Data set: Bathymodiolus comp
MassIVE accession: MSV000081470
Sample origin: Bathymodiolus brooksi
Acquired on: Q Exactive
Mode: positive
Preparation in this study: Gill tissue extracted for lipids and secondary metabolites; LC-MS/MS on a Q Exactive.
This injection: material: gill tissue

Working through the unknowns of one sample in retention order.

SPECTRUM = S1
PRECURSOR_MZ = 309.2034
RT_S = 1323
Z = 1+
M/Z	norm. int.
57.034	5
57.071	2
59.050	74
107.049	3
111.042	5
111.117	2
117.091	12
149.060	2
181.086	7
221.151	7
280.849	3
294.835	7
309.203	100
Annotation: Tentatively 2,2,4-Trimethyl-1,3-pentadienol diisobutyrate, CC(C)C(=O)OCC(C)(C)C(OC(=O)C(C)C)C(C)C (C16H30O4, [M+Na]+). Confidence 0.52.
Structure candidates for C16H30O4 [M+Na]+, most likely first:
- 2,2,4-Trimethyl-1,3-pentadienol diisobutyrate, CC(C)C(=O)OCC(C)(C)C(OC(=O)C(C)C)C(C)C, p=0.52
- not listed, p=0.48
Peak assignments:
- 57.034 C3H5O+
- 59.050 C3H7O+
- 107.049 C7H7O+
- 111.042 C4H8NaO2+ (loss of C12H22O2)
- 117.091 C6H13O2+ (loss of C10H17NaO2)
- 309.203 C16H30NaO4+ (precursor)

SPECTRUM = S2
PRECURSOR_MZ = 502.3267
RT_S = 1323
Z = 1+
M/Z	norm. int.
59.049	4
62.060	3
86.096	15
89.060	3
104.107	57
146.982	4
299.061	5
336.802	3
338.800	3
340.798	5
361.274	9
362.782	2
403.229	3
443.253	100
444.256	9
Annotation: Composition C24H50NNaO6P+; not identified further.

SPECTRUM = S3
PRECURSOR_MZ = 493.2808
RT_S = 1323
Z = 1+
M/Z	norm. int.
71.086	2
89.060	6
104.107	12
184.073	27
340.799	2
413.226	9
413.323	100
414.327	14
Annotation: By mass alone: 104.107 C5H14NO+, 89.060 C4H9O2+.

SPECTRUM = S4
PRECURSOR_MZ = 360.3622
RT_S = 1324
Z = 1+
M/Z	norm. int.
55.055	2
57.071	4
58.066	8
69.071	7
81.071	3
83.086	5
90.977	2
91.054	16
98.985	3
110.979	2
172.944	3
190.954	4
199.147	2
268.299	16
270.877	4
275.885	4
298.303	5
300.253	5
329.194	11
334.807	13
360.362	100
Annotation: [M]+ of C25H46N; probably Cetalkonium, CCCCCCCCCCCCCCCC[N+](C)(C)Cc1ccccc1 or a near isomer.

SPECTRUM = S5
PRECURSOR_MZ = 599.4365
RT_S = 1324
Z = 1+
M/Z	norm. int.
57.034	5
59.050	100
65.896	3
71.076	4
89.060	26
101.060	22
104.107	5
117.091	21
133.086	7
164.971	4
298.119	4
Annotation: Tentatively CC(O)COC(C)COC(C)COC(C)COC(C)COCC(C)OCC(C)OCC(C)OCC(C)OCC(C)O or a related isomer (C30H62O11, [M+H]+). Class: Organooxygen compounds. Confidence 0.52.
Structure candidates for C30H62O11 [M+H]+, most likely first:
- PPG (10), CC(O)COC(C)COC(C)COC(C)COC(C)COC(C)COC(C)COC(C)COC(C)COC(C)CO, p=0.30
- CC(O)COC(C)COC(C)COC(C)COC(C)COCC(C)OCC(C)OCC(C)OCC(C)OCC(C)O, p=0.13
- not listed, p=0.57
Peak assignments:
- 57.034 C3H5O+
- 59.050 C3H7O+
- 89.060 C4H9O2+
- 101.060 C5H9O2+
- 117.091 C6H13O2+
- 133.086 C6H13O3+

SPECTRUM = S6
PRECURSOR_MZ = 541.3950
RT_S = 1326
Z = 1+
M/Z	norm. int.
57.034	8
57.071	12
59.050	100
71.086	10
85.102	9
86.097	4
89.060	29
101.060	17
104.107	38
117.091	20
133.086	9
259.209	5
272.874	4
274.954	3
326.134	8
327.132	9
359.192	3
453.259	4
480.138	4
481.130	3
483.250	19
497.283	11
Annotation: [M+H]+ of C27H56O10; probably PPG (9), CC(O)COC(C)COC(C)COC(C)COC(C)COC(C)COC(C)COC(C)COC(C)CO or a near isomer. Class: Organooxygen compounds. Confidence 0.73.
Structure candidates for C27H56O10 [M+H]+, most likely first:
- PPG (9), CC(O)COC(C)COC(C)COC(C)COC(C)COC(C)COC(C)COC(C)COC(C)CO, p=0.34
- not listed, p=0.66
Peak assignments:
- 57.034 C3H5O+
- 57.071 C4H9+
- 59.050 C3H7O+
- 71.086 C5H11+
- 85.102 C6H13+
- 89.060 C4H9O2+
- 101.060 C5H9O2+
- 117.091 C6H13O2+
- 133.086 C6H13O3+

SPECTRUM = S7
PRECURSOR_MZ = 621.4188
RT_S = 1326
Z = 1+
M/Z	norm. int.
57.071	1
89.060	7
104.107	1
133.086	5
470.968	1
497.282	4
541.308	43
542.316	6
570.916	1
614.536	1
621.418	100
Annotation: Composition C30H62NaO11+; not identified further. This ion alone may not settle the call.

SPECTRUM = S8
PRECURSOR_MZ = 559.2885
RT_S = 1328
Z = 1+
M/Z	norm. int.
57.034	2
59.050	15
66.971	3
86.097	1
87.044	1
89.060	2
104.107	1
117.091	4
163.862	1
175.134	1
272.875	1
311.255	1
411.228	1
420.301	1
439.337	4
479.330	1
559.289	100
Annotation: By mass alone: 117.091 C6H13O2+, 104.107 C5H14NO+, 89.060 C4H9O2+. Possible markers: 89.060 (polyethylene glycol unit).

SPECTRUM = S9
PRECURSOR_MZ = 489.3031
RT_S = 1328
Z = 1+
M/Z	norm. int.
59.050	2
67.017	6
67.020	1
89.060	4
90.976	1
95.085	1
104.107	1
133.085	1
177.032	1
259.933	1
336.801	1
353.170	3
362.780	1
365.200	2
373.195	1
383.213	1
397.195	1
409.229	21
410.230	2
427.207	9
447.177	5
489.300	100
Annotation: By mass alone: 104.107 C5H14NO+, 89.060 C4H9O2+, 59.050 C3H7O+. Possible markers: 89.060 (polyethylene glycol unit).

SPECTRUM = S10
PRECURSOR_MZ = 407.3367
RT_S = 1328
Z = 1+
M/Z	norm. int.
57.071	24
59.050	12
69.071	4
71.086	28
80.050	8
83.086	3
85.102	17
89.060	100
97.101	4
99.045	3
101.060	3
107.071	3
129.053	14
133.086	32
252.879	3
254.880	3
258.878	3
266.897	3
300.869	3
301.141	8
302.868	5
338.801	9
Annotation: Ion C22H47O6+, likely [M+H]+ of C22H46O6; structure open. Confidence 0.98.
Structure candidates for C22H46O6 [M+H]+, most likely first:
- Laureth-5, CCCCCCCCCCCCOCCOCCOCCOCCOCCO, p=0.30
- CCCCCCCCC(C)CCOCCOCCOCCOCCOCCO, p=0.04
- not listed, p=0.66
Peak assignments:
- 57.071 C4H9+
- 59.050 C3H7O+
- 69.071 C5H9+
- 71.086 C5H11+
- 85.102 C6H13+

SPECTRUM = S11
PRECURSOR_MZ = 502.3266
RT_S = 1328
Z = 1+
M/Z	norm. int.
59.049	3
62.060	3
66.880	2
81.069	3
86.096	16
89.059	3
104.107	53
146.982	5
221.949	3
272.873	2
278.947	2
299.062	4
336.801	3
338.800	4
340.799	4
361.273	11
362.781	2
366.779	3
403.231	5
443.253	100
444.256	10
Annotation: Composition C24H50NNaO6P+; not identified further.

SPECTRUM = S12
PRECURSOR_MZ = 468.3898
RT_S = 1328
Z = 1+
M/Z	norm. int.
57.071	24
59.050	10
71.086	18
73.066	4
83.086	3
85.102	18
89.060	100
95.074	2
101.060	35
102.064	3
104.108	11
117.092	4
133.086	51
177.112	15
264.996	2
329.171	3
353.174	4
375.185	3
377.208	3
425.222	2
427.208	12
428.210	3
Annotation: Tentatively Hexaethylene glycol monododecyl ether, CCCCCCCCCCCCOCCOCCOCCOCCOCCOCCO or a related isomer (C24H50O7, [M+NH4]+). Class: Organooxygen compounds. Confidence 0.55.
Structure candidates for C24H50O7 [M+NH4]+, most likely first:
- Hexaethylene glycol monododecyl ether, CCCCCCCCCCCCOCCOCCOCCOCCOCCOCCO, p=0.55
- not listed, p=0.45
Peak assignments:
- 57.071 C4H9+
- 59.050 C3H7O+
- 71.086 C5H11+
- 73.066 C4H9O+
- 85.102 C6H13+
- 101.060 C5H9O2+
- 117.092 C6H13O2+

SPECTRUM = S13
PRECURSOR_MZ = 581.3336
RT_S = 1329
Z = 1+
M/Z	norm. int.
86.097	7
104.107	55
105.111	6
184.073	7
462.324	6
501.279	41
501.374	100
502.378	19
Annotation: By mass alone: 104.107 C5H14NO+, 86.097 C5H12N+. Possible markers: 104.107 (choline).

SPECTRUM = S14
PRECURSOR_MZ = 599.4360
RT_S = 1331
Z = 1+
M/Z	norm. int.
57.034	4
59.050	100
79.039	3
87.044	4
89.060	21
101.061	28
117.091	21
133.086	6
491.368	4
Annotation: Tentatively CC(O)COC(C)COC(C)COC(C)COC(C)COCC(C)OCC(C)OCC(C)OCC(C)OCC(C)O or a related isomer (C30H62O11, [M+H]+). Class: Organooxygen compounds. Confidence 0.52.
Structure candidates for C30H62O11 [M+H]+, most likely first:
- PPG (10), CC(O)COC(C)COC(C)COC(C)COC(C)COC(C)COC(C)COC(C)COC(C)COC(C)CO, p=0.30
- CC(O)COC(C)COC(C)COC(C)COC(C)COCC(C)OCC(C)OCC(C)OCC(C)OCC(C)O, p=0.13
- not listed, p=0.57
Peak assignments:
- 57.034 C3H5O+
- 59.050 C3H7O+
- 87.044 C4H7O2+
- 89.060 C4H9O2+
- 101.061 C5H9O2+
- 117.091 C6H13O2+
- 133.086 C6H13O3+

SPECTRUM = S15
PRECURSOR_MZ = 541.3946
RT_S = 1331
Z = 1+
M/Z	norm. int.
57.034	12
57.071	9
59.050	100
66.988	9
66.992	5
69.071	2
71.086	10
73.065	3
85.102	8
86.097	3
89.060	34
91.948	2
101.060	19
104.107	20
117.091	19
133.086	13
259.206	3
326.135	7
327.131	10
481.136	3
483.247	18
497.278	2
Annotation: [M+H]+ of C27H56O10; probably PPG (9), CC(O)COC(C)COC(C)COC(C)COC(C)COC(C)COC(C)COC(C)COC(C)CO or a near isomer. Confidence 0.74.
Structure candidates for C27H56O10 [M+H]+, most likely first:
- PPG (9), CC(O)COC(C)COC(C)COC(C)COC(C)COC(C)COC(C)COC(C)COC(C)CO, p=0.35
- not listed, p=0.65
Peak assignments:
- 57.034 C3H5O+
- 57.071 C4H9+
- 59.050 C3H7O+
- 71.086 C5H11+
- 85.102 C6H13+
- 89.060 C4H9O2+
- 101.060 C5H9O2+
- 117.091 C6H13O2+
- 133.086 C6H13O3+

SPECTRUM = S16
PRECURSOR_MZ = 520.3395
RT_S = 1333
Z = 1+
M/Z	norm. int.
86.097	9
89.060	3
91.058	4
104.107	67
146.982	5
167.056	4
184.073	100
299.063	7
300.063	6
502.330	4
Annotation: Ion C26H51NO7P+, likely [M+H]+ of C26H50NO7P; structure open. Class: Glycerophospholipids. Confidence 0.94.
Peak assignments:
- 86.097 C5H12N+
- 104.107 C5H14NO+
- 184.073 C5H15NO4P+
- 502.330 C26H49NO6P+ (loss of H2O)

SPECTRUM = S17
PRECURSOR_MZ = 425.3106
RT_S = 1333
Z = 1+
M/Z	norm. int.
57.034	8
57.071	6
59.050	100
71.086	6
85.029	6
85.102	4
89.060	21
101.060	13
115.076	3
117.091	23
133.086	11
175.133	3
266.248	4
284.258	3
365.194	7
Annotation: Tentatively PPG (7), CC(O)COC(C)COC(C)COC(C)COC(C)COC(C)COC(C)CO (C21H44O8, [M+H]+). Class: Organooxygen compounds. Confidence 0.70.
Structure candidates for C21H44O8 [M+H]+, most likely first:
- PPG (7), CC(O)COC(C)COC(C)COC(C)COC(C)COC(C)COC(C)CO, p=0.70
- not listed, p=0.30
Peak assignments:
- 57.034 C3H5O+
- 57.071 C4H9+
- 59.050 C3H7O+
- 71.086 C5H11+
- 85.029 C4H5O2+
- 85.102 C6H13+
- 89.060 C4H9O2+
- 101.060 C5H9O2+
- 117.091 C6H13O2+
- 133.086 C6H13O3+

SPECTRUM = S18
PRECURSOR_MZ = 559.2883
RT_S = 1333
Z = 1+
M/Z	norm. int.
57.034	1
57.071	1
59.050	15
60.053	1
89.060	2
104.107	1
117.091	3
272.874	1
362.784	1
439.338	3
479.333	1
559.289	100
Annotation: By mass alone: 117.091 C6H13O2+, 89.060 C4H9O2+.

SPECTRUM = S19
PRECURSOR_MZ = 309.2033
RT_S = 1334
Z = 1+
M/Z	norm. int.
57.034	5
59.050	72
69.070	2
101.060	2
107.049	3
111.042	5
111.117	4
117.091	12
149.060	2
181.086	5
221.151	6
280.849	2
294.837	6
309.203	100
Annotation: Tentatively 2,2,4-Trimethyl-1,3-pentadienol diisobutyrate, CC(C)C(=O)OCC(C)(C)C(OC(=O)C(C)C)C(C)C (C16H30O4, [M+Na]+). Confidence 0.52.
Structure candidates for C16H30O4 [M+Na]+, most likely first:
- 2,2,4-Trimethyl-1,3-pentadienol diisobutyrate, CC(C)C(=O)OCC(C)(C)C(OC(=O)C(C)C)C(C)C, p=0.52
- not listed, p=0.48
Peak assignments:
- 57.034 C3H5O+
- 59.050 C3H7O+
- 107.049 C7H7O+
- 111.042 C4H8NaO2+ (loss of C12H22O2)
- 111.117 C8H15+ (loss of C8H15NaO4)
- 117.091 C6H13O2+ (loss of C10H17NaO2)
- 221.151 C12H22NaO2+ (loss of C4H8O2)
- 309.203 C16H30NaO4+ (precursor)

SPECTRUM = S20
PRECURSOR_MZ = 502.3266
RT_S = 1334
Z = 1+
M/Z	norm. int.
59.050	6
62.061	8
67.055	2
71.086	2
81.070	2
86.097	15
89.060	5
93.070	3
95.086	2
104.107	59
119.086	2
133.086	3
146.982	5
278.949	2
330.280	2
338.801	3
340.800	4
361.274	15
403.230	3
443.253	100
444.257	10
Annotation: Ion C24H50NNaO6P+, likely [M+Na]+ of C24H50NO6P; structure open. Class: Glycerophospholipids. Confidence 0.94.
Peak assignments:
- 59.050 C3H7O+
- 62.061 C2H8NO+
- 86.097 C5H12N+
- 104.107 C5H14NO+
- 146.982 C2H5NaO4P+
- 443.253 C21H41NaO6P+ (loss of C3H9N)

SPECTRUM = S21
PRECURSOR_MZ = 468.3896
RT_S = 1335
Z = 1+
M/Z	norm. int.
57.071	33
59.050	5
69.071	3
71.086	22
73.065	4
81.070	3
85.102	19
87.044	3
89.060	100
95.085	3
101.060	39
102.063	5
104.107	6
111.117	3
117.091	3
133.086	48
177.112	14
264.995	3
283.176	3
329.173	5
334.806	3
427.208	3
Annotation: Tentatively Hexaethylene glycol monododecyl ether, CCCCCCCCCCCCOCCOCCOCCOCCOCCOCCO or a related isomer (C24H50O7, [M+NH4]+). Class: Organooxygen compounds. Confidence 0.54.
Structure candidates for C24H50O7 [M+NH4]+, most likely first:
- Hexaethylene glycol monododecyl ether, CCCCCCCCCCCCOCCOCCOCCOCCOCCOCCO, p=0.54
- not listed, p=0.46
Peak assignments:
- 57.071 C4H9+
- 59.050 C3H7O+
- 71.086 C5H11+
- 73.065 C4H9O+
- 85.102 C6H13+
- 101.060 C5H9O2+

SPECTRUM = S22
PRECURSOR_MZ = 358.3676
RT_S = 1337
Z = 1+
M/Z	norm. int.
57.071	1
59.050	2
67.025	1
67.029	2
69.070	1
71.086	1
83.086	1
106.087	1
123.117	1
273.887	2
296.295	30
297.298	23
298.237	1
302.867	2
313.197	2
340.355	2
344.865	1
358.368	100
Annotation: Composition C22H48NO2+; not identified further.
